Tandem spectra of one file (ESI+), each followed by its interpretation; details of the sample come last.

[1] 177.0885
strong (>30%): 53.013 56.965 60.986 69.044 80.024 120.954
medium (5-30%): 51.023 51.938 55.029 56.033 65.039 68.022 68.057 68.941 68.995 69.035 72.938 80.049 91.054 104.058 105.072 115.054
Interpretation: Small ions: 80.024 C3H2N3+, 69.044 C3H5N2+, 65.039 C5H5+, 55.029 C2H3N2+, 51.023 C4H3+. Observed at 6.8 min.

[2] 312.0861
strong (>30%): 158.060 [C10H8NO+]
medium (5-30%): 130.065 [C9H8N+] 159.063
Interpretation: Best ion formula, uncertain: C17H14NO5+. Estimated probability 0.51. Observed at 6.8 min.

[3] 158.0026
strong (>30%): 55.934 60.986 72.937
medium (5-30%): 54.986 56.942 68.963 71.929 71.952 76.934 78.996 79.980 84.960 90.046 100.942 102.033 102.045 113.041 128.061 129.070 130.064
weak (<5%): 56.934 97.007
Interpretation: Likely inorganic or metal-containing ion. Estimated probability 0.80. Observed at 6.6 min.

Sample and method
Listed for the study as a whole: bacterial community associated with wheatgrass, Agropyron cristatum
MS platform: Agilent iFunnel 6550 Q-ToF LC/MS System
Study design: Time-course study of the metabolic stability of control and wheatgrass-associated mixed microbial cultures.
Sample: material: mixed microbial culture
Project: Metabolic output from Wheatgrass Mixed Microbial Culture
Keywords: stability, MMC
Accession: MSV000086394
